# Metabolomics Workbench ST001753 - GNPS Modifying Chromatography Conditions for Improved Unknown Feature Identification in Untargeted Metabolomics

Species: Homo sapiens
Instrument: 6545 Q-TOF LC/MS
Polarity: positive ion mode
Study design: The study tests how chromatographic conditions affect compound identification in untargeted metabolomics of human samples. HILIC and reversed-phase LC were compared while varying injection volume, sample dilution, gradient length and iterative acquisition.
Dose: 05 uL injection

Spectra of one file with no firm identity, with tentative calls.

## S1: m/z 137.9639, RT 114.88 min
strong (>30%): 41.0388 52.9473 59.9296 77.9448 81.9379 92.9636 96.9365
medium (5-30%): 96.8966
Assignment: Likely inorganic or metal-containing ion. Estimated probability 0.80.

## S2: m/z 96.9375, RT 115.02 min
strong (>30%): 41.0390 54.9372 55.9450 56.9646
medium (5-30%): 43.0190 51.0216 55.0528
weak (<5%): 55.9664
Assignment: Likely inorganic or metal-containing ion. This scan alone may not settle the call. Estimated probability 0.78.

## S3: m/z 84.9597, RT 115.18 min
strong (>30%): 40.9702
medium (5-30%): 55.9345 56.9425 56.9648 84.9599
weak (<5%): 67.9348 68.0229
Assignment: Likely inorganic or metal-containing ion. Estimated probability 0.80.

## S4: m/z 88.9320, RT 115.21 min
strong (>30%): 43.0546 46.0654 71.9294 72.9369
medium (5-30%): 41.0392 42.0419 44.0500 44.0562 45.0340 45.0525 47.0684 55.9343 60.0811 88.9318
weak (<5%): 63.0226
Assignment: Reads as iron adduct ion (FeHO2+). Estimated probability 0.97.

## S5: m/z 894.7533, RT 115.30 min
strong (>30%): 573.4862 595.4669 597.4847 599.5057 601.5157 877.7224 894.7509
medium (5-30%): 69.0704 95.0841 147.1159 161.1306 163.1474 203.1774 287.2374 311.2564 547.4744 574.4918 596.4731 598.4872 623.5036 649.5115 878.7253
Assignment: Ion formula C57H100NO6+; adduct and structure open.

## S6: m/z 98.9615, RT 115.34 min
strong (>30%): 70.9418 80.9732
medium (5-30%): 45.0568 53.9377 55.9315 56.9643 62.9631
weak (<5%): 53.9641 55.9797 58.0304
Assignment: Likely inorganic or metal-containing ion. Estimated probability 0.80.

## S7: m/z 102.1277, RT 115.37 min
strong (>30%): 46.0655 [C2H8N+] 58.0653 [C3H8N+] 74.0965 [C4H12N+] 102.1279 [precursor]
medium (5-30%): 41.0387 [C3H5+] 44.0502 [C2H6N+] 57.0698 [C4H9+] 57.9341 72.0807 [C4H10N+]
weak (<5%): 46.0286 60.0808 72.9363 87.0660
Assignment: [M+H]+ of C6H15N, probably Triethylamine, CCN(CC)CC. Estimated probability 0.80.
Possible structures for C6H15N [M+H]+ (probability): Triethylamine, CCN(CC)CC (0.80) | not listed (0.20)

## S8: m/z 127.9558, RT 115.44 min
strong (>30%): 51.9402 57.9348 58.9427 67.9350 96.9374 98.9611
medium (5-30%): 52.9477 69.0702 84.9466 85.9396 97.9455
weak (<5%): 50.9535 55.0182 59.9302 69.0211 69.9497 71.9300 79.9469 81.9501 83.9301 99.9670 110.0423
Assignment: Likely inorganic or metal-containing ion. Estimated probability 0.80.

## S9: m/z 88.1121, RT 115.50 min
strong (>30%): 41.0393 [C3H5+] 43.0545 [C3H7+] 46.0656 [C2H8N+]
medium (5-30%): 44.0502 [C2H6N+] 55.9347 55.9564 88.1130 [precursor]
weak (<5%): 46.9869 58.0289 60.0809
Assignment: Likely formula C5H13N ([M+H]+, ion C5H14N+). Class: Organonitrogen compounds. Estimated probability 0.89.
Possible structures for C5H13N [M+H]+ (probability): N-ethylpropan-1-amine, CCCNCC (0.16) | N,N-dimethylpropan-1-amine, CCCN(C)C (0.08) | N-ethylpropan-2-amine, CCNC(C)C (0.04) | methanidyl-methyl-propan-2-ylazanium, [CH2-][NH+](C)C(C)C (0.03) | not listed (0.69)

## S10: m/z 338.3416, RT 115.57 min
strong (>30%): 57.0699 [C4H9+] 69.0703 [C5H9+] 71.0858 [C5H11+] 83.0849 [C6H11+] 95.0856 [C7H11+] 97.1008 [C7H13+] 111.1166 [C8H15+] 114.0908 [C6H12NO+] 135.1170 [C10H15+]
medium (5-30%): 43.0543 [C3H7+] 81.0702 [C6H9+] 85.1016 [C6H13+] 86.0599 [C4H8NO+] 93.0704 [C7H9+] 97.0661 100.0761 [C5H10NO+] 109.1003 [C8H13+] 128.1073 [C7H14NO+] 139.1113 [C9H15O+] 142.1228 [C8H16NO+] 149.1319 [C11H17+] 338.3419 [precursor]
Assignment: Likely formula C22H43NO ([M+H]+, ion C22H44NO+). Class: Fatty Acyls. Estimated probability 0.91.

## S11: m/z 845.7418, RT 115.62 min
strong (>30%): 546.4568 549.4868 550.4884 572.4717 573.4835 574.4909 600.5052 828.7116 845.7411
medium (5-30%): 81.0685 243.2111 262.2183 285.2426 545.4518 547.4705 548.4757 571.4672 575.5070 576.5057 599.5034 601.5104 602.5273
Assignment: No confident formula. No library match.

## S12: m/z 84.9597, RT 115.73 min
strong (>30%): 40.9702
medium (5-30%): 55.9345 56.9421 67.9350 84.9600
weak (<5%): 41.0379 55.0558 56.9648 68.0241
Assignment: Likely inorganic or metal-containing ion. Estimated probability 0.80.

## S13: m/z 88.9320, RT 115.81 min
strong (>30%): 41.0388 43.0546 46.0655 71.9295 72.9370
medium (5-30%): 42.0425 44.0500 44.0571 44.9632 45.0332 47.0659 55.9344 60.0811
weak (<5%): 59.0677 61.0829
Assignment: Reads as iron adduct ion (FeHO2+). Estimated probability 0.97.

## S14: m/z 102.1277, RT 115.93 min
strong (>30%): 46.0657 [C2H8N+] 58.0654 [C3H8N+] 74.0963 [C4H12N+]
medium (5-30%): 41.0387 [C3H5+] 44.0498 [C2H6N+] 57.0698 [C4H9+] 72.0809 [C4H10N+] 102.1274 [precursor]
weak (<5%): 45.9981 57.9355 67.9342 72.9375 83.9288
Assignment: [M+H]+ of C6H15N, probably Triethylamine, CCN(CC)CC. Estimated probability 0.80.
Possible structures for C6H15N [M+H]+ (probability): Triethylamine, CCN(CC)CC (0.80) | not listed (0.20)

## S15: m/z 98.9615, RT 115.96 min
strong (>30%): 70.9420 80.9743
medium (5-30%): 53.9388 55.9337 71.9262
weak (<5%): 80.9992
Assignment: Likely inorganic or metal-containing ion. Estimated probability 0.80.

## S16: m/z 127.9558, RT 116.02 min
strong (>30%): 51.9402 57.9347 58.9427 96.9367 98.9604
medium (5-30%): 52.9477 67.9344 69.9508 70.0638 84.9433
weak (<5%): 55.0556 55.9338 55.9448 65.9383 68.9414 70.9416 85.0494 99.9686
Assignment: Likely inorganic or metal-containing ion. Estimated probability 0.80.

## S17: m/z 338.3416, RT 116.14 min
strong (>30%): 55.0544 [C4H7+] 57.0703 [C4H9+] 69.0701 [C5H9+] 71.0854 [C5H11+] 83.0853 [C6H11+] 95.0851 [C7H11+] 97.1013 [C7H13+] 111.1168 [C8H15+] 114.0895 125.0956 [C8H13O+] 135.1155 149.1318 [C11H17+]
medium (5-30%): 43.0545 [C3H7+] 46.0662 85.1012 [C6H13+] 93.0696 [C7H9+] 100.0752 [C5H10NO+] 109.1014 [C8H13+] 123.1183 142.1207 303.3048 [C22H39+] 338.3422 [precursor]
Assignment: Likely formula C22H43NO ([M+H]+, ion C22H44NO+). Class: Fatty Acyls. Estimated probability 0.89.

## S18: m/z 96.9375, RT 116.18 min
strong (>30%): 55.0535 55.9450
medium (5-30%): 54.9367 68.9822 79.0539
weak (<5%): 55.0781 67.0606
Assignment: Likely inorganic or metal-containing ion. Estimated probability 0.80.

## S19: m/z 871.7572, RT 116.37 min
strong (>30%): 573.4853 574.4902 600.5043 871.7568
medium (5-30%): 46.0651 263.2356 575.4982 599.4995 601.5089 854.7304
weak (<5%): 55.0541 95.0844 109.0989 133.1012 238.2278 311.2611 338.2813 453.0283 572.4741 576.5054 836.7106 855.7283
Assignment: Ion formula C55H100NO6+; adduct and structure open. What was isolated is the M+1 isotope of that ion.

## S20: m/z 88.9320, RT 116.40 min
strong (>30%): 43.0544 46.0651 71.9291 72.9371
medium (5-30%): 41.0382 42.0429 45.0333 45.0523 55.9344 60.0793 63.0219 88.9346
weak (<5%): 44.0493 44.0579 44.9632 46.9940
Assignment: Reads as iron adduct ion (FeHO2+). Estimated probability 0.97.

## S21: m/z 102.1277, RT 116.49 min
strong (>30%): 46.0655 [C2H8N+] 58.0653 [C3H8N+] 74.0965 [C4H12N+] 102.1277 [precursor]
medium (5-30%): 41.0389 [C3H5+] 44.0500 [C2H6N+] 57.0702 [C4H9+] 57.9340 72.0807 [C4H10N+]
weak (<5%): 46.0284 72.0450 73.9369 74.0597 83.9285 87.0674
Assignment: [M+H]+ of C6H15N, probably Triethylamine, CCN(CC)CC. Class: Organonitrogen compounds. Estimated probability 0.80.
Possible structures for C6H15N [M+H]+ (probability): Triethylamine, CCN(CC)CC (0.80) | not listed (0.20)

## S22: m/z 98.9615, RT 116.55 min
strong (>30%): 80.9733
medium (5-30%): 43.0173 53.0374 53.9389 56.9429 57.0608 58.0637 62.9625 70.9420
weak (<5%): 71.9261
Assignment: Likely inorganic or metal-containing ion. Estimated probability 0.80.
